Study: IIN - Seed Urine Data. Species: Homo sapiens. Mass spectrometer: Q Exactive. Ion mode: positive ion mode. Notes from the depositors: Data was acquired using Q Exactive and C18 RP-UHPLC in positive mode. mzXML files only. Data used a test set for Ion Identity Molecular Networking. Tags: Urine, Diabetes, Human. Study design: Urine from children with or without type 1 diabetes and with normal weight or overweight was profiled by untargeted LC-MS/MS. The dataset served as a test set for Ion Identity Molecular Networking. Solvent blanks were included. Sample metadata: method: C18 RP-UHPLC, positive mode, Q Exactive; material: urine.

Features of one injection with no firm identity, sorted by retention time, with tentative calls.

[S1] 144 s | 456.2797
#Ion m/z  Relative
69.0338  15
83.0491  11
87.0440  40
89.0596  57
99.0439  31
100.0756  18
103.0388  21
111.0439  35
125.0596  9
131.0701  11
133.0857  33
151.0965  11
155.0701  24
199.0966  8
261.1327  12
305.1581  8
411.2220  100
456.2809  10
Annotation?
Formula candidates: C20H42NO10+, score 0.64. Assuming C20H42NO10+: fragments: 411.2220 C18H35O10+, 199.0966 C10H15O4+, 155.0701 C8H11O3+, 151.0965 C6H15O4+, 133.0857 C6H13O3+, 131.0701 C6H11O3+, 125.0596 C7H9O2+, 111.0439 C6H7O2+, 103.0388 C4H7O3+, 99.0439 C5H7O2+, 89.0596 C4H9O2+, 87.0440 C4H7O2+, 83.0491 C5H7O+, 69.0338 C4H5O+. Neutral losses: C2H7N to 411.2220.

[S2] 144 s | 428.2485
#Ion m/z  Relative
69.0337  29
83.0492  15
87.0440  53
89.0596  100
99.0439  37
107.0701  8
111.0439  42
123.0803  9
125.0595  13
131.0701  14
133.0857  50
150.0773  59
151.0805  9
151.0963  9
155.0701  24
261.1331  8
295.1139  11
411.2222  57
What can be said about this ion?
Ion C18H38NO10+, likely [M+NH4]+ of C18H34O10; structure open.
Possible structures for C18H34O10 [M+NH4]+ (probability): OCCOCCOCCOC1COC2C(OCCOCCOCCO)COC12 (in silico) (0.13) | other (0.87)
Peaks: 411.2222 C18H35O10+ (NH3 lost) | 155.0701 C8H11O3+ | 151.0963 C6H15O4+ | 133.0857 C6H13O3+ | 131.0701 C6H11O3+ | 125.0595 C7H9O2+ | 123.0803 C8H11O+ | 111.0439 C6H7O2+ | 107.0701 C4H11O3+ | 99.0439 C5H7O2+ | 89.0596 C4H9O2+ | 87.0440 C4H7O2+ | 83.0492 C5H7O+ | 69.0337 C4H5O+

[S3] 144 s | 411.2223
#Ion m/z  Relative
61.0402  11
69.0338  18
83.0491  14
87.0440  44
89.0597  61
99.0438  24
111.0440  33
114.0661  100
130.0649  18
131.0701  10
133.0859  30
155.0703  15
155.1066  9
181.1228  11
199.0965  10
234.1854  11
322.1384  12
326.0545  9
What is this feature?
Best ion formula, uncertain: C18H35O10+. This ion alone may not settle the call.
Peaks: 199.0965 C10H15O4+ | 181.1228 C11H17O2+ | 155.1066 C9H15O2+ | 155.0703 C8H11O3+ | 133.0859 C6H13O3+ | 131.0701 C6H11O3+ | 111.0440 C6H7O2+ | 99.0438 C5H7O2+ | 89.0597 C4H9O2+ | 87.0440 C4H7O2+ | 83.0491 C5H7O+ | 69.0338 C4H5O+

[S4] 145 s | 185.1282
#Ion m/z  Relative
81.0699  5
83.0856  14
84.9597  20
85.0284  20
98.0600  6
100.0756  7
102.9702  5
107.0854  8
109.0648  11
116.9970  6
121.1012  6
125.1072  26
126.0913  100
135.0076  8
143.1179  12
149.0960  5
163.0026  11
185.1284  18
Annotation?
Tentatively N-[3-(2-oxopyrrolidin-1-yl)propyl]acetamide, CC(=O)NCCCN1CCCC1=O or a related isomer (C9H16N2O2, [M+H]+).
Possible structures for C9H16N2O2 [M+H]+ (probability): N-[3-(2-oxopyrrolidin-1-yl)propyl]acetamide, CC(=O)NCCCN1CCCC1=O (0.29) | other (0.71)
Peaks: 185.1284 C9H17N2O2+ precursor | 143.1179 C7H15N2O+ (C2H2O lost) | 126.0913 C7H12NO+ (C2H5NO lost) | 125.1072 C7H13N2+ (C2H4O2 lost) | 109.0648 C7H9O+ (C2H8N2O lost) | 107.0854 C8H11+ (CH6N2O2 lost) | 100.0756 C5H10NO+ (C4H7NO lost) | 98.0600 C5H8NO+ (C4H9NO lost) | 85.0284 C4H5O2+ (C5H12N2 lost) | 83.0856 C6H11+ (C3H6N2O2 lost) | 81.0699 C6H9+ (C3H8N2O2 lost)

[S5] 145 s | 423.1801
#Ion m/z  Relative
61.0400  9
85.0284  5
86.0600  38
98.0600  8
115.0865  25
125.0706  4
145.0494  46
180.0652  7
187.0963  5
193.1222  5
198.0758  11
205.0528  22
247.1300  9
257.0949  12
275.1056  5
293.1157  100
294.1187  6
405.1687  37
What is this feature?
Tentatively CC(C)(CO)C(O)C(=O)NCCC(=O)NCCSC(=O)CC(O)CCC(=O)O (C17H30N2O8S, [M+H]+).
Possible structures for C17H30N2O8S [M+H]+ (probability): CC(C)(CO)C(O)C(=O)NCCC(=O)NCCSC(=O)CC(O)CCC(=O)O (0.66) | other (0.34)
Peaks: 405.1687 C17H29N2O7S+ (H2O lost) | 293.1157 C11H21N2O5S+ (C6H10O3 lost) | 275.1056 C11H19N2O4S+ (C6H12O4 lost) | 257.0949 C11H17N2O3S+ (C6H14O5 lost) | 205.0528 C8H13O4S+ | 198.0758 C9H12NO4+ | 193.1222 C12H17O2+ | 187.0963 C9H15O4+ | 180.0652 C9H10NO3+ | 145.0494 C6H9O4+ | 125.0706 C6H9N2O+ | 115.0865 C5H11N2O+ | 98.0600 C5H8NO+ | 86.0600 C4H8NO+ | 85.0284 C4H5O2+

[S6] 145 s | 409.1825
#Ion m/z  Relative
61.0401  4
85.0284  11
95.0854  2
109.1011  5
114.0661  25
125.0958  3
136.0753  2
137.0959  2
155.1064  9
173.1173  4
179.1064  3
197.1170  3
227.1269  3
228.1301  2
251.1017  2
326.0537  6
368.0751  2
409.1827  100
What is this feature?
Best ion formula, uncertain: C16H34KO9+. This ion alone may not settle the call.

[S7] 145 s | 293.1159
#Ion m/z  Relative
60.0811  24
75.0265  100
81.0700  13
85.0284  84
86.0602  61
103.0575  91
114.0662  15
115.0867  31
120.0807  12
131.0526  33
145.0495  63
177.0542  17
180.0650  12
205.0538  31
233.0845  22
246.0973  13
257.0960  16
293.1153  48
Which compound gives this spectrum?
Formula candidates: C11H21N2O5S+, score 0.50. Neutral losses: 2 H2O to 257.0960. Low-mass fragments fit 145.0495 C6H9O4+, 120.0807 C8H10N+, 115.0867 C5H11N2O+, 114.0662 C4H8N3O+, 86.0602 C4H8NO+, 85.0284 C4H5O2+, 81.0700 C6H9+, 60.0811 C3H10N+.

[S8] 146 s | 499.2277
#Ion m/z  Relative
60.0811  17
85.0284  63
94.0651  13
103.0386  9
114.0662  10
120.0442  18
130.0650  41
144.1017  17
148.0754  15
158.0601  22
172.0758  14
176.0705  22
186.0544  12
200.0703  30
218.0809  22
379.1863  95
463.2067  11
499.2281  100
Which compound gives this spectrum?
Ion C23H35N2O10+, likely [M+H]+ of C23H34N2O10; structure open.
Possible structures for C23H34N2O10 [M+H]+ (probability): C[N+](C)(C)CC(CC(=O)[O-])OC(=O)CCC(=O)c1ccccc1NC1OC(CO)C(O)C(O)C1O (in silico) (0.15) | other (0.85)
Peaks: 499.2281 C23H35N2O10+ precursor | 463.2067 C23H31N2O8+ (2 H2O lost) | 379.1863 C19H27N2O6+ (C4H8O4 lost) | 218.0809 C12H12NO3+ | 200.0703 C12H10NO2+ | 186.0544 C11H8NO2+ | 176.0705 C10H10NO2+ | 172.0758 C11H10NO+ | 158.0601 C10H8NO+ | 148.0754 C9H10NO+ | 144.1017 C7H14NO2+ | 130.0650 C9H8N+ | 120.0442 C7H6NO+ | 103.0386 C4H7O3+ | 94.0651 C6H8N+ | 85.0284 C4H5O2+ | 60.0811 C3H10N+
